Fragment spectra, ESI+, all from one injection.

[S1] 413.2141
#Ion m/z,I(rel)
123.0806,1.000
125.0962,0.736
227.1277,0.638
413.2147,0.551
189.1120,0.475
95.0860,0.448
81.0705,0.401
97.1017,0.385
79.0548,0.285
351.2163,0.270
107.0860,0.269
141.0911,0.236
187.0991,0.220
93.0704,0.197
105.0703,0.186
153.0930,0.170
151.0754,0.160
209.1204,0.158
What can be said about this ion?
Low-mass fragments fit 141.0911 C8H13O2+, 107.0860 C8H11+, 105.0703 C8H9+, 97.1017 C7H13+, 95.0860 C7H11+, 93.0704 C7H9+, 81.0705 C6H9+, 79.0548 C6H7+. No confident formula. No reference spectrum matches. It comes off at 227 s.

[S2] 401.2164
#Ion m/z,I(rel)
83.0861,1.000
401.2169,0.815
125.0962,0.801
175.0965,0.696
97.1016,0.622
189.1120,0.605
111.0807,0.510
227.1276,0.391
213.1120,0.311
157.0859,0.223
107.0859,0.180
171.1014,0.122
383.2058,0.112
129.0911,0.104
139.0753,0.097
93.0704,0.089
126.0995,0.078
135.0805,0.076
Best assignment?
Ion formula probably C20H33O8+. It comes off at 225 s.
Fragment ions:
401.2169 = precursor
383.2058 = C20H31O7+ (loss of H2O)
227.1276 = C12H19O4+
213.1120 = C11H17O4+
189.1120 = C9H17O4+
175.0965 = C8H15O4+
171.1014 = C9H15O3+
157.0859 = C8H13O3+
139.0753 = C8H11O2+
129.0911 = C7H13O2+
111.0807 = C7H11O+
107.0859 = C8H11+
97.1016 = C7H13+
93.0704 = C7H9+
83.0861 = C6H11+

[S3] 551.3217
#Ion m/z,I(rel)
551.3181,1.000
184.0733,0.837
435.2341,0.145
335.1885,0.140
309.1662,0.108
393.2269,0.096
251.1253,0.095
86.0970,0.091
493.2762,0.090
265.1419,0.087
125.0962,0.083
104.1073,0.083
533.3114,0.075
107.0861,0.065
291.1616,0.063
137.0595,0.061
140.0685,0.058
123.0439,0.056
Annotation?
Low-mass fragments fit 107.0861 C8H11+, 104.1073 C5H14NO+, 86.0970 C5H12N+. No confident formula. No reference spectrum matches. It comes off at 232 s.

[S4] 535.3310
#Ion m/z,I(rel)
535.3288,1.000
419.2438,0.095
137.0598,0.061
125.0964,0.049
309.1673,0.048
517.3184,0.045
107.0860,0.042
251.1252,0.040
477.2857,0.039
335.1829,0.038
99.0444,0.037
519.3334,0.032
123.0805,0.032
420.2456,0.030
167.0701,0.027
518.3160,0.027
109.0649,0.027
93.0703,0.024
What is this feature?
Low-mass fragments fit 109.0649 C7H9O+, 107.0860 C8H11+, 99.0444 C5H7O2+, 93.0703 C7H9+. No confident formula. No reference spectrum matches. It comes off at 230 s.

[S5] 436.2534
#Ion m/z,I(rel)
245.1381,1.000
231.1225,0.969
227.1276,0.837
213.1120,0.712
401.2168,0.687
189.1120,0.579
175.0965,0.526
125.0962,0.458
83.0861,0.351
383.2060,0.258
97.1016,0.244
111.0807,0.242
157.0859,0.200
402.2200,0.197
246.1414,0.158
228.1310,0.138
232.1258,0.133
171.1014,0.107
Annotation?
Ion formula probably C20H38NO9+. It comes off at 226 s.
Fragment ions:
401.2168 = C20H33O8+ (loss of H2O + NH3)
383.2060 = C20H31O7+ (loss of 2 H2O + NH3)
245.1381 = C12H21O5+
231.1225 = C11H19O5+
227.1276 = C12H19O4+
213.1120 = C11H17O4+
189.1120 = C9H17O4+
175.0965 = C8H15O4+
171.1014 = C9H15O3+
157.0859 = C8H13O3+
111.0807 = C7H11O+
97.1016 = C7H13+
83.0861 = C6H11+

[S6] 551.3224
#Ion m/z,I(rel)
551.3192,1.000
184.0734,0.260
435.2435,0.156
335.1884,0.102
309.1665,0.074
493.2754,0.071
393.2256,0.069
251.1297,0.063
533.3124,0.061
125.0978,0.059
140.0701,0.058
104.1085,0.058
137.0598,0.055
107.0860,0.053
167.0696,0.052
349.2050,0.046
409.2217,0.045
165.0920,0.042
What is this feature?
Mass differences fit H2O to 533.3124. Low-mass fragments fit 107.0860 C8H11+. No confident formula. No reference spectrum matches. It comes off at 226 s.

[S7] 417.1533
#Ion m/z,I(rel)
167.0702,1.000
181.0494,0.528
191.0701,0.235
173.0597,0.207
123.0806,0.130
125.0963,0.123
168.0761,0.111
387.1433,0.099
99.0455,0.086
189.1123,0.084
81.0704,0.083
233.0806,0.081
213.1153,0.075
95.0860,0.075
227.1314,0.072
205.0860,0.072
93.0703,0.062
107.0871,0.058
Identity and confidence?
Ion formula probably C22H25O8+. A better scan would help confirm this. It comes off at 232 s.
Fragment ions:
387.1433 = C21H23O7+ (loss of CH2O)
233.0806 = C13H13O4+
205.0860 = C12H13O3+
191.0701 = C11H11O3+
189.1123 = C9H17O4+
181.0494 = C9H9O4+
173.0597 = C11H9O2+
167.0702 = C9H11O3+
95.0860 = C7H11+
93.0703 = C7H9+
81.0704 = C6H9+

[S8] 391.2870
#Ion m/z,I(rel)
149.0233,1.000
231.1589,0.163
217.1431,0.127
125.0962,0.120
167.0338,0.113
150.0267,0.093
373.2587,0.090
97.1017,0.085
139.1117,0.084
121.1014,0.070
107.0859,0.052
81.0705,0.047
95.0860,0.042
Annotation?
Low-mass fragments fit 139.1117 C9H15O+, 107.0859 C8H11+, 97.1017 C7H13+. Ranked ion formulas (unconfirmed): C21H43O4S+ (87% of fragment height). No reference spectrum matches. It comes off at 230 s.

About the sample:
Sample origin: Homo sapiens
MS platform: Q Exactive
Study design: Untargeted LC-MS/MS of human skin swabs collected after people interacted with public drinking fountains, as a course project.
Material: skin swab
Title: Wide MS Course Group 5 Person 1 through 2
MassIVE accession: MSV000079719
